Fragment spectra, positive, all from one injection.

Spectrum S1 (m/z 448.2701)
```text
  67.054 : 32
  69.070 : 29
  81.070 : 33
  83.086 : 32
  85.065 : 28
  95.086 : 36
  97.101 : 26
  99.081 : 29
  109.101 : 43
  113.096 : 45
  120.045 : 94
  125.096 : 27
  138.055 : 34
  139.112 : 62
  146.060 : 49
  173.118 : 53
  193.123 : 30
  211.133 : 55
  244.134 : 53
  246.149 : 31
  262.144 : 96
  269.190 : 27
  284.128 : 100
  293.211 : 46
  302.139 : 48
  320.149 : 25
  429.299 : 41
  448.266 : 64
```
Candidate ion formulas, none certain: C25H38NO6+, score 0.73. Under C25H38NO6+: main product ions: 320.149 C17H22NO5+, 302.139 C17H20NO4+, 293.211 C18H29O3+, 269.190 C19H25O+, 262.144 C15H20NO3+, 246.149 C15H20NO2+, 244.134 C15H18NO2+, 211.133 C12H19O3+, 193.123 C12H17O2+, 173.118 C9H17O3+, 146.060 C9H8NO+, 139.112 C9H15O+, 138.055 C7H8NO2+, 125.096 C8H13O+, 120.045 C7H6NO+, 113.096 C7H13O+, 109.101 C8H13+, 99.081 C6H11O+, 97.101 C7H13+, 95.086 C7H11+, 85.065 C5H9O+, 83.086 C6H11+, 81.070 C6H9+, 69.070 C5H9+, 67.054 C5H7+. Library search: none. Observed at 387 s.

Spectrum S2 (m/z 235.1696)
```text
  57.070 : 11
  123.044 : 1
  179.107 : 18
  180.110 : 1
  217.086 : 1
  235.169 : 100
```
Likely 3,5-Ditert-butyl-4-hydroxybenzaldehyde, CC(C)(C)c1cc(C=O)cc(C(C)(C)C)c1O (C15H22O2, [M+H]+). Observed at 388 s.
Structure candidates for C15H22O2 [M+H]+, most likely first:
  3,5-Ditert-butyl-4-hydroxybenzaldehyde, CC(C)(C)c1cc(C=O)cc(C(C)(C)C)c1O (0.88)
  3,5-Di-tert-butylsalicylaldehyde, CC(C)(C)c1cc(C=O)c(O)c(C(C)(C)C)c1 (0.06)
  none of these (0.06)
Assigned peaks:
  235.169: C15H23O2+ precursor
  179.107: C11H15O2+ from *c1cc(C=O)cc(C(C)(C)C)c1O
  57.070: C4H9+ from *C(C)(C)C

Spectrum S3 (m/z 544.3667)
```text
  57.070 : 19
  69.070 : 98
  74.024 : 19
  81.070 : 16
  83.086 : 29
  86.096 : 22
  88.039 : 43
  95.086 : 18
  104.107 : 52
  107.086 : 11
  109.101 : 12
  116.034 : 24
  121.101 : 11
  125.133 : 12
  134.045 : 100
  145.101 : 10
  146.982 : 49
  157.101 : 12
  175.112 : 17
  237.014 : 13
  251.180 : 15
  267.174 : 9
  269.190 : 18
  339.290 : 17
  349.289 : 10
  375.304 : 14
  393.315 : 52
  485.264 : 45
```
Candidate ion formulas, none certain: C29H54NO6S+, score 0.71. Under C29H54NO6S+: peaks explained: 393.315 C28H41O+, 375.304 C28H39+, 349.289 C26H37+, 339.290 C21H39O3+, 269.190 C19H25O+, 267.174 C19H23O+, 251.180 C19H23+, 175.112 C12H15O+, 157.101 C12H13+, 145.101 C11H13+, 134.045 C4H8NO4+, 125.133 C9H17+, 116.034 C4H6NO3+, 109.101 C8H13+, 107.086 C8H11+, 104.107 C5H14NO+, 95.086 C7H11+, 88.039 C3H6NO2+, 86.096 C5H12N+, 83.086 C6H11+, 81.070 C6H9+, 74.024 C2H4NO2+, 69.070 C5H9+, 57.070 C4H9+. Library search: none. Observed at 394 s.

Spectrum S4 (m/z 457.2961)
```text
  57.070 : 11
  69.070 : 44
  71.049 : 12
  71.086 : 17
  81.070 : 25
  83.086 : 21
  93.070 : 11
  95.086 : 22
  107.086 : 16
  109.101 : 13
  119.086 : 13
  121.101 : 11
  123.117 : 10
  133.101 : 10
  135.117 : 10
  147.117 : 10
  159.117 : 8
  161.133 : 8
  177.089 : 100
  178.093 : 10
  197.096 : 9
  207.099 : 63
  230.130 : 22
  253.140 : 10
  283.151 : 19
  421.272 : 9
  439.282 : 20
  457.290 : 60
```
By mass alone: 161.133 C12H17+, 159.117 C12H15+, 147.117 C11H15+, 135.117 C10H15+, 119.086 C9H11+, 109.101 C8H13+, 107.086 C8H11+, 95.086 C7H11+, 93.070 C7H9+, 83.086 C6H11+, 81.070 C6H9+, 71.086 C5H11+, 71.049 C4H7O+, 69.070 C5H9+, 57.070 C4H9+. Candidate ion formulas, none certain: C23H46NaO5S+, score 0.45. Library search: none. Observed at 396 s.

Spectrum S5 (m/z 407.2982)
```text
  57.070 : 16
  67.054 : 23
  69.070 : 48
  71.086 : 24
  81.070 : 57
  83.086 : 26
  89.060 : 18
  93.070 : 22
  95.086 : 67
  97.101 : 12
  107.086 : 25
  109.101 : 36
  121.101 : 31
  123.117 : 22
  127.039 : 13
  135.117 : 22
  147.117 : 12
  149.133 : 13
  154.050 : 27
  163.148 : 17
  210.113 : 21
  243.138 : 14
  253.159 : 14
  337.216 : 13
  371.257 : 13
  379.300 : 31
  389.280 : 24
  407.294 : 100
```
By mass alone: 163.148 C12H19+, 154.050 C7H8NO3+, 149.133 C11H17+, 147.117 C11H15+, 135.117 C10H15+, 127.039 C6H7O3+, 109.101 C8H13+, 107.086 C8H11+, 97.101 C7H13+, 95.086 C7H11+, 93.070 C7H9+, 89.060 C4H9O2+, 83.086 C6H11+, 81.070 C6H9+, 71.086 C5H11+, 69.070 C5H9+, 67.054 C5H7+, 57.070 C4H9+. Possible markers: 89.060 (polyethylene glycol unit). No confident formula. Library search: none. Observed at 397 s.

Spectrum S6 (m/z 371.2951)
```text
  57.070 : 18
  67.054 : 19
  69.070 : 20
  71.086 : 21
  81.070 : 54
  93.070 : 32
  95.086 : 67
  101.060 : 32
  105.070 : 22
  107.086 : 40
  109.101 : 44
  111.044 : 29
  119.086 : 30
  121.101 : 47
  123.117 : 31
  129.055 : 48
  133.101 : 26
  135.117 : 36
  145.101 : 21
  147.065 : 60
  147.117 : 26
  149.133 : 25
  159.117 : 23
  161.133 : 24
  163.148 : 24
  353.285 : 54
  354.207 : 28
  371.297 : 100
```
Neutral losses: H2O to 353.285. By mass alone: 163.148 C12H19+, 161.133 C12H17+, 159.117 C12H15+, 149.133 C11H17+, 147.117 C11H15+, 147.065 C6H11O4+, 145.101 C11H13+, 135.117 C10H15+, 129.055 C6H9O3+, 119.086 C9H11+, 111.044 C6H7O2+, 109.101 C8H13+, 107.086 C8H11+, 105.070 C8H9+, 101.060 C5H9O2+, 95.086 C7H11+, 93.070 C7H9+, 81.070 C6H9+, 71.086 C5H11+, 69.070 C5H9+, 67.054 C5H7+, 57.070 C4H9+. No confident formula. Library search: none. Observed at 398 s.

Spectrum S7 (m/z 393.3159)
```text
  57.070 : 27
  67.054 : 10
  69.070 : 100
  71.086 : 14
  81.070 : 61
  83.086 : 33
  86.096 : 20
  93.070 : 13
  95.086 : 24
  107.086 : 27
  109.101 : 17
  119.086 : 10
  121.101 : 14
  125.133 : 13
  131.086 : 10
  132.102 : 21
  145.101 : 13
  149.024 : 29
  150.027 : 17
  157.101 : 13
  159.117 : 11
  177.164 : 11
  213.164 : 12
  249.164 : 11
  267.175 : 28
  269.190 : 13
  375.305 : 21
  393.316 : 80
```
Neutral losses: H2O to 375.305. By mass alone: 159.117 C12H15+, 157.101 C12H13+, 145.101 C11H13+, 132.102 C6H14NO2+, 131.086 C10H11+, 125.133 C9H17+, 119.086 C9H11+, 109.101 C8H13+, 107.086 C8H11+, 95.086 C7H11+, 93.070 C7H9+, 86.096 C5H12N+, 83.086 C6H11+, 81.070 C6H9+, 71.086 C5H11+, 69.070 C5H9+, 67.054 C5H7+, 57.070 C4H9+. Possible markers: 86.096 (leucine or isoleucine immonium). No confident formula. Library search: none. Observed at 404 s.

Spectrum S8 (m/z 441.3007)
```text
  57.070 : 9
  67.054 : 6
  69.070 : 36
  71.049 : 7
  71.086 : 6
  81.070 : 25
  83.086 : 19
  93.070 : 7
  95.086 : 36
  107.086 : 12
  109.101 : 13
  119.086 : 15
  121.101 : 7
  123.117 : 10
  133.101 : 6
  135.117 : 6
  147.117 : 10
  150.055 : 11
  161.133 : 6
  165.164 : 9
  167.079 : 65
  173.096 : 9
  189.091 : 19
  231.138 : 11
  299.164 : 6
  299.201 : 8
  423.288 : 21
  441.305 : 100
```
By mass alone: 165.164 C12H21+, 161.133 C12H17+, 147.117 C11H15+, 135.117 C10H15+, 119.086 C9H11+, 109.101 C8H13+, 107.086 C8H11+, 95.086 C7H11+, 93.070 C7H9+, 83.086 C6H11+, 81.070 C6H9+, 71.086 C5H11+, 71.049 C4H7O+, 69.070 C5H9+, 67.054 C5H7+, 57.070 C4H9+. No confident formula. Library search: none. Observed at 407 s.

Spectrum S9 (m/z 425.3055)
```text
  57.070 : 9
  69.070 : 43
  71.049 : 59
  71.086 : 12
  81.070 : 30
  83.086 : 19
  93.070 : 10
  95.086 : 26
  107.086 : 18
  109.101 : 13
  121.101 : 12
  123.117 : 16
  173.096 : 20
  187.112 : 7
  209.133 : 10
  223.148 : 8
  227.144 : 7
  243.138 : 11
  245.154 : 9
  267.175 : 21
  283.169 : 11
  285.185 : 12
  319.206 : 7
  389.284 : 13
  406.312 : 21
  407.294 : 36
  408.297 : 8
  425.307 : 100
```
The ion is C28H41O3+. This scan alone may not settle the call. Observed at 410 s.
Assigned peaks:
  425.307: C28H41O3+ precursor
  407.294: C28H39O2+
  389.284: C28H37O+
  285.185: C19H25O2+
  283.169: C19H23O2+
  267.175: C19H23O+
  245.154: C16H21O2+
  243.138: C16H19O2+
  227.144: C16H19O+
  223.148: C17H19+
  209.133: C16H17+
  187.112: C13H15O+
  173.096: C12H13O+
  109.101: C8H13+
  107.086: C8H11+
  95.086: C7H11+
  93.070: C7H9+
  83.086: C6H11+
  81.070: C6H9+
  71.086: C5H11+
  71.049: C4H7O+
  69.070: C5H9+
  57.070: C4H9+

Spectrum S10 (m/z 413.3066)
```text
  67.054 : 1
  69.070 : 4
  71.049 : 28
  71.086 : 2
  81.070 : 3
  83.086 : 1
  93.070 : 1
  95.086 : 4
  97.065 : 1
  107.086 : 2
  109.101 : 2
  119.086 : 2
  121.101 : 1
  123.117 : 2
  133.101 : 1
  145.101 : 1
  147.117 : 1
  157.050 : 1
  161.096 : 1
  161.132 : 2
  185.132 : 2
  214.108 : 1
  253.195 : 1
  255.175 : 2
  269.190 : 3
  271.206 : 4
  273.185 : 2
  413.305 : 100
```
Tentative composition C27H41O3+. Observed at 412 s.
Assigned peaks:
  413.305: C27H41O3+ precursor
  273.185: C18H25O2+
  271.206: C19H27O+
  269.190: C19H25O+
  255.175: C18H23O+
  185.132: C14H17+
  161.132: C12H17+
  147.117: C11H15+
  145.101: C11H13+
  119.086: C9H11+
  109.101: C8H13+
  107.086: C8H11+
  97.065: C6H9O+
  95.086: C7H11+
  93.070: C7H9+
  83.086: C6H11+
  81.070: C6H9+
  71.086: C5H11+
  71.049: C4H7O+
  69.070: C5H9+

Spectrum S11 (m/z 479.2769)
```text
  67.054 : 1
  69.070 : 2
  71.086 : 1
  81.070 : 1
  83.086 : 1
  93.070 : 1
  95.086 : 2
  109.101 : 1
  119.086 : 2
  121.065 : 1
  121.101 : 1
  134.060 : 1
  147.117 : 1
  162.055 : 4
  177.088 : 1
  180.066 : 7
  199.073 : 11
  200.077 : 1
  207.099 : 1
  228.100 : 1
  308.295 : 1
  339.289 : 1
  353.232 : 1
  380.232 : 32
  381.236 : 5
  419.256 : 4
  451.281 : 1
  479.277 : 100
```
Tentative composition C28H40NaO5+. This scan alone may not settle the call. Observed at 412 s.
Assigned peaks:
  479.277: C28H40NaO5+ precursor
  419.256: C26H36NaO3+
  380.232: C23H33NaO3+•
  199.073: C11H12NaO2+
  119.086: C9H11+
  95.086: C7H11+
  69.070: C5H9+

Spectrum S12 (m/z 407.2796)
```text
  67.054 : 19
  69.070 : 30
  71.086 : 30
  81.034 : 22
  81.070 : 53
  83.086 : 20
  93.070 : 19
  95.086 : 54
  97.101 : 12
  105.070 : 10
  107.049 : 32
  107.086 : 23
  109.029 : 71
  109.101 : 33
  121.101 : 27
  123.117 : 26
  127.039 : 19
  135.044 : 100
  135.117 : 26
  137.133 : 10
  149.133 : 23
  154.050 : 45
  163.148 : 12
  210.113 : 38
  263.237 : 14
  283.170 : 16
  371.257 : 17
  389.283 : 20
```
Tentative composition C24H39O5+. Another ion of the same compound would help confirm this. Observed at 418 s.
Assigned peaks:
  371.257: C24H35O3+
  263.237: C18H31O+
  163.148: C12H19+
  149.133: C11H17+
  137.133: C10H17+
  135.117: C10H15+
  135.044: C8H7O2+
  127.039: C6H7O3+
  109.101: C8H13+
  109.029: C6H5O2+
  107.086: C8H11+
  107.049: C7H7O+
  105.070: C8H9+
  97.101: C7H13+
  95.086: C7H11+
  93.070: C7H9+
  83.086: C6H11+
  81.070: C6H9+
  81.034: C5H5O+
  71.086: C5H11+
  69.070: C5H9+
  67.054: C5H7+

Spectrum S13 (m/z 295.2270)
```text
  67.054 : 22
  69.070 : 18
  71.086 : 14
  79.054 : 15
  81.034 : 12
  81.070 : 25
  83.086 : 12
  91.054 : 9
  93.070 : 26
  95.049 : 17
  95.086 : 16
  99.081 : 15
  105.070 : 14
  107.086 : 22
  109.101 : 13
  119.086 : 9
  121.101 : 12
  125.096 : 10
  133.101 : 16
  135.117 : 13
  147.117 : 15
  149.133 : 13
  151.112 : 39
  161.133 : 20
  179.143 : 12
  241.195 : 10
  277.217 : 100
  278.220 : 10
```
Tentatively the lipid FA 18:3;O (C18H30O3, [M+H]+). Observed at 419 s.
Assigned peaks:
  277.217: C18H29O2+
  241.195: C18H25+
  179.143: C12H19O+
  161.133: C12H17+
  151.112: C10H15O+
  149.133: C11H17+
  147.117: C11H15+
  135.117: C10H15+
  125.096: C8H13O+
  119.086: C9H11+
  109.101: C8H13+
  107.086: C8H11+
  105.070: C8H9+
  99.081: C6H11O+
  95.086: C7H11+
  95.049: C6H7O+
  93.070: C7H9+
  91.054: C7H7+
  83.086: C6H11+
  81.070: C6H9+
  81.034: C5H5O+
  79.054: C6H7+
  71.086: C5H11+
  69.070: C5H9+
  67.054: C5H7+

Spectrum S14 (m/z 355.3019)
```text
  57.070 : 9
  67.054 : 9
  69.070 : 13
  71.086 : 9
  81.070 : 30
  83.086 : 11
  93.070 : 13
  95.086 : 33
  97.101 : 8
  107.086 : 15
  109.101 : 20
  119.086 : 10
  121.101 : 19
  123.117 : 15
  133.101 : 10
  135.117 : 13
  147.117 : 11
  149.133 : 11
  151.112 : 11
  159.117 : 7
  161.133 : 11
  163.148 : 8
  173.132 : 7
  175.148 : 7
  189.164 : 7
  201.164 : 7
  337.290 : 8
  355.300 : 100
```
Neutral losses: H2O to 337.290. By mass alone: 159.117 C12H15+, 151.112 C10H15O+, 149.133 C11H17+, 147.117 C11H15+, 135.117 C10H15+, 119.086 C9H11+, 109.101 C8H13+, 107.086 C8H11+, 97.101 C7H13+, 95.086 C7H11+, 93.070 C7H9+, 83.086 C6H11+, 81.070 C6H9+, 71.086 C5H11+, 69.070 C5H9+, 67.054 C5H7+, 57.070 C4H9+. No confident formula. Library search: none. Observed at 419 s.

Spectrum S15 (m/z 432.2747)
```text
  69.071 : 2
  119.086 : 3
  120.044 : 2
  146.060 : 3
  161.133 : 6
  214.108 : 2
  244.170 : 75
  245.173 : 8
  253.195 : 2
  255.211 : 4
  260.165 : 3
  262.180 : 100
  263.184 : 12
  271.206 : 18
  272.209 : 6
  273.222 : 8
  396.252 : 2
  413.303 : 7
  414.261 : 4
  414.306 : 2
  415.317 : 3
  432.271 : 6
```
Likely formula C25H37NO5 ([M+H]+, ion C25H38NO5+). This scan alone may not settle the call. Observed at 420 s.
Assigned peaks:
  432.271: C25H38NO5+ precursor
  273.222: C19H29O+
  271.206: C19H27O+
  262.180: C16H24NO2+
  255.211: C19H27+
  244.170: C16H22NO+
  161.133: C12H17+

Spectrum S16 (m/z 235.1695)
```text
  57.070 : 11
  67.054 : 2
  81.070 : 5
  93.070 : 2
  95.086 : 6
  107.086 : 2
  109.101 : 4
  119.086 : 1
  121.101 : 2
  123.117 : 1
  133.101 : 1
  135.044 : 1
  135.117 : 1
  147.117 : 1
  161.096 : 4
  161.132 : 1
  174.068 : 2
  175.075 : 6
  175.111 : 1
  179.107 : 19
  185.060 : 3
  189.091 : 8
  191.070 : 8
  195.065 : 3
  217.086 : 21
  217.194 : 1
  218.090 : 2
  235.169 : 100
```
Likely formula C15H22O2 ([M+H]+, ion C15H23O2+). Observed at 421 s.

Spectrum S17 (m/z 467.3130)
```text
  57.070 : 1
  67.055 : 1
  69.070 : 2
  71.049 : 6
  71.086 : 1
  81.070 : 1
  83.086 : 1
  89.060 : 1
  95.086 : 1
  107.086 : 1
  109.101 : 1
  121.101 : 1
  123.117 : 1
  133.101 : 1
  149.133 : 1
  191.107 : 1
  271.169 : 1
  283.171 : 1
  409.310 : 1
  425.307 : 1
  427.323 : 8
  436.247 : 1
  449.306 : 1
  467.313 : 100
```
Likely formula C28H44O4 ([M+Na]+, ion C28H44NaO4+). Observed at 429 s.
Assigned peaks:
  467.313: C28H44NaO4+ precursor
  409.310: C28H41O2+
  271.169: C18H23O2+
  191.107: C12H15O2+
  149.133: C11H17+
  109.101: C8H13+
  107.086: C8H11+
  95.086: C7H11+
  83.086: C6H11+
  81.070: C6H9+
  71.086: C5H11+
  71.049: C4H7O+
  69.070: C5H9+
  67.055: C5H7+
  57.070: C4H9+

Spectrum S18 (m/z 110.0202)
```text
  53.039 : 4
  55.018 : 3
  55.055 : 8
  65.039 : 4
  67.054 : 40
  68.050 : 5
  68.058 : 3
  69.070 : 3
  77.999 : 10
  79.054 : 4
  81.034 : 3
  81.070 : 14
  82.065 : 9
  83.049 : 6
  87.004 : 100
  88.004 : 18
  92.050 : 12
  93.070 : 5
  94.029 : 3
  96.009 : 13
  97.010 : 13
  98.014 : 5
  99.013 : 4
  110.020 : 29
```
Probably not a sample metabolite as such: magnesium adduct ion, MgC2H4N3O+. This scan alone may not settle the call. Observed at 431 s.

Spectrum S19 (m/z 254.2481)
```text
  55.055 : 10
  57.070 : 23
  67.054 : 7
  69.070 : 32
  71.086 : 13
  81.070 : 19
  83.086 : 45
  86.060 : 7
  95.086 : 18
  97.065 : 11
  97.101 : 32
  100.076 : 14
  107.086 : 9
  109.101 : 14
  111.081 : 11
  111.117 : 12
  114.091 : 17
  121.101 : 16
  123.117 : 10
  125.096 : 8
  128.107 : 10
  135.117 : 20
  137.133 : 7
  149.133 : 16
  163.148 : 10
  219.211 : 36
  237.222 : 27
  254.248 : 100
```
Likely formula C16H31NO ([M+H]+, ion C16H32NO+). Likely class: Fatty Acyls. Observed at 432 s.
Assigned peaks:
  254.248: C16H32NO+ precursor
  237.222: C16H29O+
  219.211: C16H27+
  137.133: C10H17+
  135.117: C10H15+
  128.107: C7H14NO+
  125.096: C8H13O+
  114.091: C6H12NO+
  111.117: C8H15+
  111.081: C7H11O+
  109.101: C8H13+
  107.086: C8H11+
  100.076: C5H10NO+
  97.101: C7H13+
  97.065: C6H9O+
  95.086: C7H11+
  86.060: C4H8NO+
  83.086: C6H11+
  81.070: C6H9+
  71.086: C5H11+
  69.070: C5H9+
  67.054: C5H7+
  57.070: C4H9+
  55.055: C4H7+

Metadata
Source: Alternaria
MS platform: Q Exactive
This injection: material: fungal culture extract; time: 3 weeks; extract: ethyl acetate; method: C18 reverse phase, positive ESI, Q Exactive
Project: Chemical and Genetic Fungal Diversity
